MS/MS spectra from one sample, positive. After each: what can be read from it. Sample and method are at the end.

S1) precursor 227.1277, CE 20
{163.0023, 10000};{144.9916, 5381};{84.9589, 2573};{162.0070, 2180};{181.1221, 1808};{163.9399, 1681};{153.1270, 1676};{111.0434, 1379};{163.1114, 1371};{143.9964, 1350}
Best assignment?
Best ion formula, uncertain: C12H19O4+. Possibly formed in the source. Much of the strong signal is not assigned to this ion.

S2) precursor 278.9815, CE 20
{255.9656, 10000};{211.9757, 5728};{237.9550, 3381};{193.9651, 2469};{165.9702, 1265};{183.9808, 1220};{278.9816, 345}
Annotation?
Reads as inorganic or metal-containing ion. (p = 0.80).

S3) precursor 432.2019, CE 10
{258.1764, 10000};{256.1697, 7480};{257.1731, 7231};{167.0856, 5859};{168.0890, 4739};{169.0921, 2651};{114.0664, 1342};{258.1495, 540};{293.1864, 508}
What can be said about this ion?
Best ion formula, uncertain: C23H30NO7+.

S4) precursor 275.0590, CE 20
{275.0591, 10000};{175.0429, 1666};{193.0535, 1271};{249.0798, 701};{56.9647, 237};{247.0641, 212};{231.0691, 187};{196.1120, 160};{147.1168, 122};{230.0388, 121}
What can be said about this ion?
Likely calcium adduct ion: CaC13H15O4+. (p = 0.57).

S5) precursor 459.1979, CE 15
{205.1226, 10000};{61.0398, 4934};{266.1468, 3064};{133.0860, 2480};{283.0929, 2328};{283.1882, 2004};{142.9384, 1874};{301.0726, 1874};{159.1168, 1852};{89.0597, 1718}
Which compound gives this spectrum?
Small ions: 159.1168 C12H15+, 133.0860 C6H13O3+, 89.0597 C4H9O2+. Formula: undetermined. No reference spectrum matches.

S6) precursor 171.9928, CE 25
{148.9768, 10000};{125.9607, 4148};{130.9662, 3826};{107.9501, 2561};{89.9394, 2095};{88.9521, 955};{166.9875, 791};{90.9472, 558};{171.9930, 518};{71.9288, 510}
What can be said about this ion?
Reads as inorganic or metal-containing ion. (p = 0.80).

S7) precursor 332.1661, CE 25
{332.1665, 10000} C19H23FNO3+ precursor;{192.1186, 1865} C12H15FN+;{218.0902, 1118};{252.1022, 762} C16H14NO2+ (C3H9FO lost);{178.0324, 665};{196.0431, 633};{70.0654, 628} C4H8N+;{217.0863, 591} C13H13O3+;{85.0287, 511} C4H5O2+;{180.0481, 438}
Which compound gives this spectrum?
Best ion formula, uncertain: C19H23FNO3+. (p = 0.57).
Chance of each structure for C19H22FNO3 [M+H]+: COc1cc(OCC2CNCCC2c2ccc(F)cc2)ccc1O 0.30 | COc1ccc(OCC2CNCCC2c2ccc(F)cc2)cc1O 0.12 | not listed 0.58

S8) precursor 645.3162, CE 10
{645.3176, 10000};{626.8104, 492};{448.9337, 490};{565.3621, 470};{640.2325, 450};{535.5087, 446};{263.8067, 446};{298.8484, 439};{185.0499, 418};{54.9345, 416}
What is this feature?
Best ion formula, uncertain: C37H45N2O8+. This scan alone may not settle the call.

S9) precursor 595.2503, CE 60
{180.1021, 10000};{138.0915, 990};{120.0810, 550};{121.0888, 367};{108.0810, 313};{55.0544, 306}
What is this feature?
Candidate ion formulas, none certain: C28H39N2O12+ 0.54. Under C28H39N2O12+: fragment formulas: 180.1021 C10H14NO2+, 138.0915 C8H12NO+, 120.0810 C8H10N+. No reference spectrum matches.

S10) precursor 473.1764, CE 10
{297.1442, 10000} C14H21N2O5+;{61.0392, 6904};{237.1118, 4421} C13H17O4+;{191.1063, 3914} C12H15O2+;{395.1335, 3469} C19H23O9+ (CH6N2O2 lost);{219.1012, 3091} C13H15O3+;{255.1224, 1332} C13H19O5+;{298.1477, 958};{237.0716, 780} C7H13N2O7+;{62.0596, 761} C2H8NO+
Identity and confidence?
Best ion formula, uncertain: C20H29N2O11+. Another ion of the same compound would help confirm this. (p = 0.70).

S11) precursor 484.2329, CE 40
{141.0699, 10000} C11H9+;{119.0854, 439} C9H11+;{308.2000, 343}
Best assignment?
Best ion formula, uncertain: C27H34NO7+. (p = 0.57).

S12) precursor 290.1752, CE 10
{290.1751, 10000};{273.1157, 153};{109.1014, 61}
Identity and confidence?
The ion is C17H24NO3+. This scan alone may not settle the call.

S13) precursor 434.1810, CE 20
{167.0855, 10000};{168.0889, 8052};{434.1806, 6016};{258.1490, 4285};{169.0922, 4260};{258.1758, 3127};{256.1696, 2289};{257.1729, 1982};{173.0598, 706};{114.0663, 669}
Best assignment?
Ion C22H28NO8+, likely [M+H]+ of C22H27NO8; structure open.

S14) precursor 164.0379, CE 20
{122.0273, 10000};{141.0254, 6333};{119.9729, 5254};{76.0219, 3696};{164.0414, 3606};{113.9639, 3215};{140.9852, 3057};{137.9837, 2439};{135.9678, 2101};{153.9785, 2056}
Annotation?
Tentatively N-acetyl-l-cysteine, CC(=O)NC(CS)C(=O)O (C5H9NO3S, [M+H]+).

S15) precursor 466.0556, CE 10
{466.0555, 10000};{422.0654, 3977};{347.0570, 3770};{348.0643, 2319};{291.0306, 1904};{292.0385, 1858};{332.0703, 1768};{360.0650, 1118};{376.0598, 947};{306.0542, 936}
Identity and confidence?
Neutral losses: CO2 to 422.0654. Formula: undetermined. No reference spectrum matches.

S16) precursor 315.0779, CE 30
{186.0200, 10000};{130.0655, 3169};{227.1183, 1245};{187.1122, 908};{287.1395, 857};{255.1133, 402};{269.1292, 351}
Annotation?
Small ions: 130.0655 C9H8N+. Candidate ion formulas, none certain: C13H17Cl2N4O+ 0.13. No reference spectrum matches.

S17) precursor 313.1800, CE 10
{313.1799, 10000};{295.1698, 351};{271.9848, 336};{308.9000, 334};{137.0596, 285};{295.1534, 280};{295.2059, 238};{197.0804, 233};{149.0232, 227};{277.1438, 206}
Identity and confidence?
Ion C20H25O3+, likely [M+H]+ of C20H24O3; structure open.

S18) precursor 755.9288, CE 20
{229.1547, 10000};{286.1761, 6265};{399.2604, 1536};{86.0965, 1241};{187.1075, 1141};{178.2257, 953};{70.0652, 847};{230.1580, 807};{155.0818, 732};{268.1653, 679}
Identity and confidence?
Small ions: 155.0818 C7H11N2O2+, 86.0965 C5H12N+, 70.0652 C4H8N+. Formula: undetermined. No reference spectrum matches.

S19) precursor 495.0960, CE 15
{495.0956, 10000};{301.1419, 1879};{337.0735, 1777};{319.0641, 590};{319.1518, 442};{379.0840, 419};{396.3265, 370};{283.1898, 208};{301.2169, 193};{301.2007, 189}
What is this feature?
Neutral losses: C6H8O6 to 319.0641. Formula: undetermined. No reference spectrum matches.

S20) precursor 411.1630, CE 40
{235.1304, 10000} C12H20NaO3+;{137.0597, 6421} C8H9O2+;{81.0700, 2896} C6H9+;{135.1169, 1951} C10H15+;{217.0318, 1431} C6H10NaO7+;{167.1255, 1229};{147.1165, 1201} C11H15+;{141.0179, 1200} C6H5O4+;{107.0853, 1084} C8H11+;{93.0697, 1045} C7H9+
What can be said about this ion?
Ion C18H28NaO9+, likely [M+Na]+ of C18H28O9; structure open. (p = 0.73).

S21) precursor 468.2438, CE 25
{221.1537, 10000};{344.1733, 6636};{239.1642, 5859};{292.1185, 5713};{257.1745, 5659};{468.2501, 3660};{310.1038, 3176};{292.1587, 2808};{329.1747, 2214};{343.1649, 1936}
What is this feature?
Ion C20H38NO11+, likely [M+NH4]+ of C20H34O11; structure open.

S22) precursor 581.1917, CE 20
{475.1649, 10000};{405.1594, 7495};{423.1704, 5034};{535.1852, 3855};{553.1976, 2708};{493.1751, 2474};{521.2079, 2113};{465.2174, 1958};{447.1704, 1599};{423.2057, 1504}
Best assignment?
Neutral losses: CO to 553.1976, C6H8O6 to 405.1594. Candidate ion formulas, none certain: C25H33N4O10S+ 0.31. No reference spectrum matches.

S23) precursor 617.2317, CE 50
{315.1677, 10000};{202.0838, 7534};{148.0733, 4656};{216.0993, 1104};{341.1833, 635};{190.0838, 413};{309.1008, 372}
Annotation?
Candidate ion formulas, none certain: C28H38N2NaO12+ 0.09. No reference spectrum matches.

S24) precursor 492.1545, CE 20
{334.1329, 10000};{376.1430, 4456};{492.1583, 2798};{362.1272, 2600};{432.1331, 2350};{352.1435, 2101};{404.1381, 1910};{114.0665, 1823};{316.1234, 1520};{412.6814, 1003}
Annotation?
Neutral losses: C2H4O2 to 432.1331, C6H8O6 to 316.1234. Small ions: 114.0665 C4H8N3O+. Formula: undetermined. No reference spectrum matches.

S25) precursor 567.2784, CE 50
{391.2455, 10000} C21H36NaO5+;{247.9975, 1169};{178.2252, 1136};{355.0464, 653};{356.0448, 536};{373.2316, 380};{249.7840, 374};{147.1171, 358};{221.9344, 351};{270.8359, 346}
What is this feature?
Best ion formula, uncertain: C27H44NaO11+. (p = 0.57).

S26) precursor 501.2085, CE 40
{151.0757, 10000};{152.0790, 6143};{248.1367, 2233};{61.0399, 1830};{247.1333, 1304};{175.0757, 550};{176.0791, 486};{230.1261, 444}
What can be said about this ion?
Candidate ion formulas, none certain: C22H33N2O11+ 0.56. Under C22H33N2O11+: fragment formulas: 247.1333 C15H19O3+, 175.0757 C11H11O2+, 151.0757 C9H11O2+. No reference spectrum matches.

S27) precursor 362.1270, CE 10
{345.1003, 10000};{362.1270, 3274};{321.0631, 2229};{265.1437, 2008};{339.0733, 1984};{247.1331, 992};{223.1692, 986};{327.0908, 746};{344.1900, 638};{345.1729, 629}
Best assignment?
Neutral losses: NH3 to 345.1003. Candidate ion formulas, none certain: C18H21ClN3O3+ 0.37; C15H24NO7S+ 0.32; C17H21N3O4P+ 0.30. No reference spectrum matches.

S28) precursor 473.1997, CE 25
{297.1674, 10000} C14H26NaO5+;{297.2037, 6035} C15H30NaO4+;{315.0543, 2268};{429.1796, 1307};{297.0442, 956} C7H14NaO11+;{297.0730, 906};{297.1099, 538};{315.1479, 536};{251.1275, 379};{278.1749, 365}
Identity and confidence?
Ion C20H34NaO11+, likely [M+Na]+ of C20H34O11; structure open. (p = 0.78).

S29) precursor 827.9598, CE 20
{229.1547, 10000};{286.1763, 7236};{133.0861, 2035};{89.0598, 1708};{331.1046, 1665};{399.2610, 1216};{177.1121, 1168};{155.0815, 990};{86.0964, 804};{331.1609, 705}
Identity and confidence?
Small ions: 155.0815 C7H11N2O2+, 133.0861 C6H13O3+, 89.0598 C4H9O2+, 86.0964 C5H12N+. Formula: undetermined. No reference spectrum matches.

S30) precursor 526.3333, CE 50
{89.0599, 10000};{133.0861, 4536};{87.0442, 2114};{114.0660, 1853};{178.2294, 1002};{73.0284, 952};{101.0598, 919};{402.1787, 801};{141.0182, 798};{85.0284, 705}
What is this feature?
Small ions: 141.0182 C6H5O4+, 133.0861 C6H13O3+, 114.0660 C4H8N3O+, 101.0598 C5H9O2+, 89.0599 C4H9O2+, 87.0442 C4H7O2+, 85.0284 C4H5O2+, 73.0284 C3H5O2+. Formula: undetermined. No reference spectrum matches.

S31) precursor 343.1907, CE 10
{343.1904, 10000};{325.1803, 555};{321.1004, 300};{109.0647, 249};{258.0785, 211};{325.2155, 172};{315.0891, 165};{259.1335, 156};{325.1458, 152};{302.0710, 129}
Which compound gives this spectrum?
The ion is C21H27O4+.

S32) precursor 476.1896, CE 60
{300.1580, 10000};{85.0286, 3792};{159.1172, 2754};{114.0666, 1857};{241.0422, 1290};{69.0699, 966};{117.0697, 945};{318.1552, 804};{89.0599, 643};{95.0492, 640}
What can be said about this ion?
Neutral losses: C6H8O6 to 300.1580. Small ions: 159.1172 C12H15+, 117.0697 C9H9+, 114.0666 C4H8N3O+, 95.0492 C6H7O+, 89.0599 C4H9O2+, 85.0286 C4H5O2+, 69.0699 C5H9+. Formula: undetermined. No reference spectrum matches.

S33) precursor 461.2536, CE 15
{461.2533, 10000} C26H37O7+ precursor;{267.2105, 7954} C20H27+;{285.1669, 2104};{443.2032, 1810};{133.0856, 1086};{421.1005, 1074};{285.1108, 1017};{381.0811, 889};{285.2220, 797} C20H29O+;{285.0717, 730}
Identity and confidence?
Ion C26H37O7+, likely [M+H]+ of C26H36O7; structure open. (p = 0.77).

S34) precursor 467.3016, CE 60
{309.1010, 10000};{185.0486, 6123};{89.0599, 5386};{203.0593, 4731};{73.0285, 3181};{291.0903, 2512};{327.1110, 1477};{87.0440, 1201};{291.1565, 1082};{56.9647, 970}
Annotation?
Small ions: 89.0599 C4H9O2+, 87.0440 C4H7O2+, 73.0285 C3H5O2+. Formula: undetermined. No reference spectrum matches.

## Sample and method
Organism listed for the study: Homo sapiens
Project: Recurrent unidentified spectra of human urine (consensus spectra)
